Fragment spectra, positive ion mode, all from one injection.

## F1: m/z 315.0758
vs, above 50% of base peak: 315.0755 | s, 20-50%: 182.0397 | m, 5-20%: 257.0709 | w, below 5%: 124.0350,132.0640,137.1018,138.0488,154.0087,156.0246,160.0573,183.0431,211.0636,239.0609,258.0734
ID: Candidate ion formulas, none certain: C11H15N4O5S+, score 0.65. The first would be C11H14N4O5S as [M+H]+. Observed at 0.3 min.

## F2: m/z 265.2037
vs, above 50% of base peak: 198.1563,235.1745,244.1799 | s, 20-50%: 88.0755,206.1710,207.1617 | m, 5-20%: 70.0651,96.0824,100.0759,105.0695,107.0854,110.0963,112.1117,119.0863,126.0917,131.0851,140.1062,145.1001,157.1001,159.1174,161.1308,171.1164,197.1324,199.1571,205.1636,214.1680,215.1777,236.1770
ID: Small ions: 126.0917 C7H12NO+, 112.1117 C7H14N+, 110.0963 C7H12N+, 100.0759 C5H10NO+, 88.0755 C4H10NO+, 70.0651 C4H8N+. Observed at 3.3 min.

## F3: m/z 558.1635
vs, above 50% of base peak: 182.0242,398.0792 | s, 20-50%: 239.0421,355.1375,399.0789 [C17H16N2NaO8+],486.1774 [C21H29N5NaO5S+ (loss of C2O3)],514.1733 [C22H29N5NaO6S+ (loss of CO2)] | m, 5-20%: 139.0838 [C5H12N2NaO+],182.0878,183.0266,270.1190,271.1270,311.1440,327.1426,356.1379,370.0844,400.0723,515.1752 | w, below 5%: 209.0794,240.0440
ID: [M+Na]+ of C23H29N5O8S; a weak lead is CCN(CCNC(=O)NC(C(=O)NC1C(=O)N2C1SC(C)(C)C2C(=O)O)c1ccccc1)C(=O)C(=O)O or something close to it. Observed at 3.4 min.

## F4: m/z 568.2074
vs, above 50% of base peak: 106.0648 [C7H8N+] | s, 20-50%: 143.0813 [C6H11N2O2+],160.0430 [C6H10NO2S+],178.0864 [C10H12NO2+],201.0656,259.0728,333.0919 [C12H17N2O9+] | m, 5-20%: 99.0913 [C5H11N2+],100.0763 [C5H10NO+],115.0863 [C5H11N2O+],127.0512,173.0713 [C10H9N2O+],200.0368 [C8H10NO3S+],206.0807 [C11H12NO3+],213.0659,217.0624,223.1072 [C11H15N2O3+],233.0916 [C12H13N2O3+],247.0751,248.1391 [C13H18N3O2+],249.0921,285.1215,287.0861,319.1090,334.0932,365.1167 [C17H21N2O5S+],382.1406,408.1237
ID: Best ion formula, uncertain: C24H34N5O9S+. Observed at 3.4 min.

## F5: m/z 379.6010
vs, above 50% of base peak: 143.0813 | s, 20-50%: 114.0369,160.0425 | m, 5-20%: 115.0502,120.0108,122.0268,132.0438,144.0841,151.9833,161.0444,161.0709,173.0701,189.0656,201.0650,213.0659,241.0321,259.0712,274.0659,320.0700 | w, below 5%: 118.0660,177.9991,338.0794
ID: Small ions: 143.0813 C6H11N2O2+, 115.0502 C4H7N2O2+. Observed at 3.5 min.

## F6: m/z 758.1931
vs, above 50% of base peak: 457.0861 | s, 20-50%: 160.0434 [C6H10NO2S+],241.0296,333.0910,336.0658,338.0820,616.1186 [C23H30N5O9S3+] | m, 5-20%: 143.0813 [C6H11N2O2+],151.9814,177.9981,195.0273,259.0727,320.0712,334.0971,337.0664,339.0835,376.0950,411.0830,458.0878,459.0848,758.1976 [precursor] | w, below 5%: 217.0611 [C11H9N2O3+],286.0833 [C15H8N7+],321.0724
ID: Best ion formula, uncertain: C29H40N7O11S3+. Observed at 3.5 min.

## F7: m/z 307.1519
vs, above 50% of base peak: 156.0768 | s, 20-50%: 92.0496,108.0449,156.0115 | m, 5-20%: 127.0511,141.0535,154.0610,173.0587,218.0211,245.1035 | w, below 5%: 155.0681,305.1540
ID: Small ions: 156.0768 C6H10N3O2+, 154.0610 C6H8N3O2+, 92.0496 C6H6N+. Observed at 3.8 min.

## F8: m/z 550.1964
vs, above 50% of base peak: 143.0813 [C6H11N2O2+],160.0425 [C6H10NO2S+] | s, 20-50%: 333.0903 [C16H17N2O4S+] | m, 5-20%: 114.0372 [C5H8NS+],132.0441 [C8H6NO+],144.0841,161.0452,173.0707 [C10H9N2O+],178.0860 [C10H12NO2+],201.0658,206.0812 [C11H12NO3+],249.0877 [C12H13N2O4+],259.0718,334.0936,376.0958 [C17H18N3O5S+],408.1221 [C18H22N3O6S+] | w, below 5%: 106.0653 [C7H8N+],162.0391 [C5H8NO5+],213.0660,274.1178,287.0844,377.0982,409.1244
ID: [M+H]+ of C24H31N5O8S; a weak lead is CCN1CCN(C(=O)NC(C(=O)NC(C(=O)OC)C2NC(C(=O)O)C(C)(C)S2)c2ccccc2)C(=O)C1=O or something close to it. Observed at 4.2 min.
Chance of each structure for C24H31N5O8S [M+H]+: CCN1CCN(C(=O)NC(C(=O)NC(C(=O)OC)C2NC(C(=O)O)C(C)(C)S2)c2ccccc2)C(=O)C1=O: 0.64 | other: 0.36

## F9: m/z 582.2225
vs, above 50% of base peak: 106.0650 [C7H8N+] | s, 20-50%: 160.0428 [C6H10NO2S+],201.0860 [C8H13N2O4+],306.1439 [C15H20N3O4+],333.0900 [C16H17N2O4S+] | m, 5-20%: 107.0678,129.1023 [C6H13N2O+],130.0495 [C5H8NO3+],158.0814 [C7H12NO3+],173.0705 [C10H9N2O+],175.1073 [C7H15N2O3+],178.0865 [C10H12NO2+],200.0385,206.0805 [C11H12NO3+],213.0670,217.0638,223.1080 [C11H15N2O3+],233.0917 [C12H13N2O3+],249.0905,259.0706,287.0866 [C11H15N2O7+],307.1475,334.0941,334.1412,365.1169 [C17H21N2O5S+],382.1425 [C17H24N3O5S+] | w, below 5%: 159.0787,241.0615
ID: Best ion formula, uncertain: C25H36N5O9S+. Observed at 4.2 min.

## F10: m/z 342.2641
vs, above 50% of base peak: 85.0289 [C4H5O2+] | s, 20-50%: 209.0781,342.2622 [precursor] | m, 5-20%: 86.0296,95.0468,97.0616,103.0376,105.0704 [C8H9+],111.0460,112.9888,119.0857 [C9H11+],121.1025,123.0419,123.0818,139.0074,144.0994,153.0937,159.1168 [C12H15+],161.0981,163.1472 [C12H19+],165.0250,175.0311,175.1477 [C13H19+],179.0358,179.0678,183.0604,240.2317 [C15H30NO+],283.1949
ID: Best ion formula, uncertain: C19H36NO4+. Likely class: Fatty Acyls. Observed at 5.3 min.

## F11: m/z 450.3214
vs, above 50% of base peak: 339.2680 [C24H35O+],414.3004 [C26H40NO3+ (loss of 2 H2O)] | s, 20-50%: 158.0801 [C7H12NO3+],161.1322 [C12H17+],175.1487 [C13H19+],201.1625,215.1803,321.2580 [C24H33+],415.3034 | m, 5-20%: 76.0395 [C2H6NO2+],95.0855 [C7H11+],107.0856 [C8H11+],121.1016 [C9H13+],133.1014 [C10H13+],135.1175 [C10H15+],145.1011 [C11H13+],147.1177,149.1316 [C11H17+],159.1171 [C12H15+],163.1113 [C11H15O+],177.1268 [C12H17O+],189.1644 [C14H21+],213.1627 [C16H21+],239.1799 [C18H23+],243.2112 [C18H27+],254.2028,332.2223 [C20H30NO3+],340.2687
ID: [M+H]+ of C26H43NO5, probably Glycoursodeoxycholic acid, CC(CCC(=O)NCC(=O)O)C1CCC2C3C(O)CC4CC(O)CCC4(C)C3CCC12C. Observed at 5.3 min.
Chance of each structure for C26H43NO5 [M+H]+: Glycoursodeoxycholic acid, CC(CCC(=O)NCC(=O)O)C1CCC2C3C(O)CC4CC(O)CCC4(C)C3CCC12C: 0.73 | glycodeoxycholic acid, CC(CCC(=O)NCC(=O)O)C1CCC2C3CCC4CC(O)CCC4(C)C3CC(O)C12C: 0.03 | other: 0.24

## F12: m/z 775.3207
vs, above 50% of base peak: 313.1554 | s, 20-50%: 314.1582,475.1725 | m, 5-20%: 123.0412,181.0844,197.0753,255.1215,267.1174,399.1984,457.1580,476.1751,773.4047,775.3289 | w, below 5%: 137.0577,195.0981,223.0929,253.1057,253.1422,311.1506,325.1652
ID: Best ion formula, uncertain: C40H47N4O12+. A better scan would help confirm this. Observed at 5.5 min.

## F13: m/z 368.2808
vs, above 50% of base peak: 85.0289 [C4H5O2+] | s, 20-50%: 123.0408,123.0810,139.0059,368.2795 [precursor] | m, 5-20%: 93.0671,99.0430,109.1009 [C8H13+],111.0792,121.0631,121.1032,125.0627,133.1027,137.0596,137.0953,139.0738,144.1017 [C7H14NO2+],149.0587 [C9H9O2+],153.0224,157.0156,163.1474 [C12H19+],179.0665,179.1035,181.0863,197.0819,209.0775,223.0922,237.1086
ID: Best ion formula, uncertain: C21H38NO4+. A better scan would help confirm this. Observed at 5.6 min.

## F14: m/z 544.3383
vs, above 50% of base peak: 184.0730 [C5H15NO4P+] | s, 20-50%: 104.1070 [C5H14NO+],483.2490 | m, 5-20%: 86.0971 [C5H12N+],123.0421,124.9985,181.0831,185.0760,193.0834,209.0796,544.3425 [precursor] | w, below 5%: 123.0804,197.0780,223.0956,237.1094,267.1215,526.3291 [C28H49NO6P+ (loss of H2O)],542.3142
ID: A weak lead: LPC 20:4, C28H50NO7P, [M+H]+. A better scan would help confirm this. Observed at 6.3 min.

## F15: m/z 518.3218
vs, above 50% of base peak: 459.2479 [C21H41NaO7P+ (loss of C3H9N)] | s, 20-50%: 104.1077 [C5H14NO+],123.0419,460.2536 | m, 5-20%: 86.0992,99.0433 [C5H7O2+],113.0617,121.0997,123.0798,137.0562,139.0059,139.0742,146.9809 [C2H5NaO4P+],149.0973,165.0897,169.0861 [C9H13O3+],181.0837,183.0594,184.0730,195.1002,197.0786,209.0773,255.1192,295.1464,313.2744 [C19H37O3+],314.2796,461.2552,518.3214 [precursor]
ID: Probably LPC 16:0, C24H50NO7P, as [M+Na]+. Observed at 6.5 min.

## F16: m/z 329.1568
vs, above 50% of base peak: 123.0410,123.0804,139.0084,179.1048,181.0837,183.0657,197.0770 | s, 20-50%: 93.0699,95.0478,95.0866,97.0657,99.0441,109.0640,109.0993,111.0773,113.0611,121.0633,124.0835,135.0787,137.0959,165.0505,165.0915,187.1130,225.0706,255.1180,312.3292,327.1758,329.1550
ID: Best ion formula, uncertain: C14H26NaO7+. The call may need more than this one scan. Observed at 6.6 min.

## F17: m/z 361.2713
vs, above 50% of base peak: 361.2723 [precursor] | m, 5-20%: 85.0293 [C4H5O2+],109.0635,109.1003 [C8H13+],121.1010 [C9H13+],123.0414,123.0810,127.0368 [C4H8NaO3+],133.0989,137.0572,138.0618,139.0056,145.1021,157.0167,183.1015 [C10H15O3+],197.0789 | w, below 5%: 97.0645 [C6H9O+],99.0441 [C5H7O2+],111.0448 [C6H7O2+],137.0979,153.0251,165.0581,177.0963,181.0799,191.0729,321.1268,359.2560
ID: Best ion formula, uncertain: C21H38NaO3+. Observed at 7.2 min.
Chance of each structure for C21H38O3 [M+Na]+: 2-methoxyethyl (9Z,12Z)-octadeca-9,12-dienoate, CCCCCC=CCC=CCCCCCCCC(=O)OCCOC: 0.40 | other: 0.60

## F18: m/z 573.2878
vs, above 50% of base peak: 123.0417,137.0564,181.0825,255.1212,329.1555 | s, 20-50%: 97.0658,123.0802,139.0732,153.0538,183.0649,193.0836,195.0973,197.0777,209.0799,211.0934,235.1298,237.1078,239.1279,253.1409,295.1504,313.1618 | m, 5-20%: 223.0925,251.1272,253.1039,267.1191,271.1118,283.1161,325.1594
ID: Not annotated. Observed at 8.3 min.

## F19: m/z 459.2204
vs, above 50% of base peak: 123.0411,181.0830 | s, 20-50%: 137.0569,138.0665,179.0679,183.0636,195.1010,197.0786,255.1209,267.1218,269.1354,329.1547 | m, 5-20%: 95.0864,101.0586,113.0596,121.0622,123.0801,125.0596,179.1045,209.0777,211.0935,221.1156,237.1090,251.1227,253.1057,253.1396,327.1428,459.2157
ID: Small ions: 138.0665 C6H8N3O+, 125.0596 C7H9O2+, 113.0596 C6H9O2+. Observed at 8.3 min.

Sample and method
Organism or sample type: Homo sapiens
Mass spectrometer: maXis
Preparation in this study: Plasma extracted with methanol, resuspended in 50% methanol; RP-HPLC C18 column, LC-MS/MS on maXis.
Material: plasma
Extract: methanol, resuspended in 50% methanol
Dose: 10x dilution
Method: RP-HPLC C18, LC-MS/MS, maXis
Title: HE test - plasma - untargeted MS
